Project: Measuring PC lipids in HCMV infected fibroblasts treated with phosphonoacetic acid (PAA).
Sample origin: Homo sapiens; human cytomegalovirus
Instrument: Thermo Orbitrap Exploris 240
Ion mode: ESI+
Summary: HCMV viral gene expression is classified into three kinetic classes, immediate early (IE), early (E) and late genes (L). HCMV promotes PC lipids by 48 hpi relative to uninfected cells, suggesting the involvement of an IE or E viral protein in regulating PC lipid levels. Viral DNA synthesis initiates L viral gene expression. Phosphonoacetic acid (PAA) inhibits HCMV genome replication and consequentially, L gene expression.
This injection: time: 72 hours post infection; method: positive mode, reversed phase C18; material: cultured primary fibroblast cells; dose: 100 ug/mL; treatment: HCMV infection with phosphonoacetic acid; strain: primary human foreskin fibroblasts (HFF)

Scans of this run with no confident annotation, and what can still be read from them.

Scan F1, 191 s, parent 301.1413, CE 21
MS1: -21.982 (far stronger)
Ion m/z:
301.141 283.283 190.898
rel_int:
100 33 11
Ion formula C16H22NaO4+; adduct and structure open. This ion alone may not settle the call.

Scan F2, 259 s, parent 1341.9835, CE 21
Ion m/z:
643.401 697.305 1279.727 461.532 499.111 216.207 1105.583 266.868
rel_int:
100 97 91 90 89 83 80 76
Tentative composition C68H141O24+. This ion alone may not settle the call. Some main peaks are unassigned, so the spectrum may be mixed.

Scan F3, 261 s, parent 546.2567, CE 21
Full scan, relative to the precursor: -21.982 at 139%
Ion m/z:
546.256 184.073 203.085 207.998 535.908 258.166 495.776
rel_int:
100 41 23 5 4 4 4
Candidate ion formulas, none certain: C20H47NNaO10P2+, score 0.09. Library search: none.

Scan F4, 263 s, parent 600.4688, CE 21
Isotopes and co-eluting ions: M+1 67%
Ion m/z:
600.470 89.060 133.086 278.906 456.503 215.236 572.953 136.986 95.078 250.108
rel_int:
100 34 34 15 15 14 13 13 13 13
[M+NH4]+ of C30H62O10; a weak lead is Polidocanol, CCCCCCCCCCCCOCCOCCOCCOCCOCCOCCOCCOCCOCCO or something close to it.

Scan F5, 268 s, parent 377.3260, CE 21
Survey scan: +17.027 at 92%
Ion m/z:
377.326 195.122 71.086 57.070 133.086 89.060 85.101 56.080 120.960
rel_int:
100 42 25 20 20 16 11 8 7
[M+H]+ of C21H44O5; a weak lead is 2-[2-[2-(2-tridecoxyethoxy)ethoxy]ethoxy]ethanol, CCCCCCCCCCCCCOCCOCCOCCOCCO or something close to it. Class: Organooxygen compounds.
Peak formulas, by exact mass: m/z 377.326 precursor | m/z 195.122 C8H19O5+ | m/z 85.101 C6H13+ | m/z 71.086 C5H11+ | m/z 57.070 C4H9+
Candidates for C21H44O5 [M+H]+, with the chance of each: 2-[2-[2-(2-tridecoxyethoxy)ethoxy]ethoxy]ethanol, CCCCCCCCCCCCCOCCOCCOCCOCCO, p=0.56 | something else, p=0.44

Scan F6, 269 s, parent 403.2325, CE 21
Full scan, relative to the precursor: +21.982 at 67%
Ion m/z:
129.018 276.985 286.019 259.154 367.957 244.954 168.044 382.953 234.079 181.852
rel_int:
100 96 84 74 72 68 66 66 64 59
Tentative composition C20H35O8+. Some main peaks are unassigned, so the spectrum may be mixed.

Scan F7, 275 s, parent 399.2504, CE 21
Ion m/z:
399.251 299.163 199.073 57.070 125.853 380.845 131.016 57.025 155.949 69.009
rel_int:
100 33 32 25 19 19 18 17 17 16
[M+H]+ of C18H39O7P; best candidate, uncertain: Tri(butoxyethyl)phosphate, CCCCOCCOP(=O)(OCCOCCCC)OCCOCCCC. Class: Organic phosphoric acids and derivatives.
Peak formulas, by exact mass: m/z 399.251 precursor | m/z 299.163 C12H28O6P+ | m/z 199.073 C6H16O5P+ | m/z 57.070 C4H9+
Candidates for C18H39O7P [M+H]+, with the chance of each: Tri(butoxyethyl)phosphate, CCCCOCCOP(=O)(OCCOCCCC)OCCOCCCC, p=0.67 | tris[1-(2-methylpropoxy)ethyl] phosphate, CC(C)COC(C)OP(=O)(OC(C)OCC(C)C)OC(C)OCC(C)C, p=0.09 | something else, p=0.24

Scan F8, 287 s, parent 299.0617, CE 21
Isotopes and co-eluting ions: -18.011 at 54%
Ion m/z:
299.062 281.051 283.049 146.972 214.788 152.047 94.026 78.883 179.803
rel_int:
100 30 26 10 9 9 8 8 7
Ion formula C20H12OP+; adduct and structure open. Possibly formed in the source.
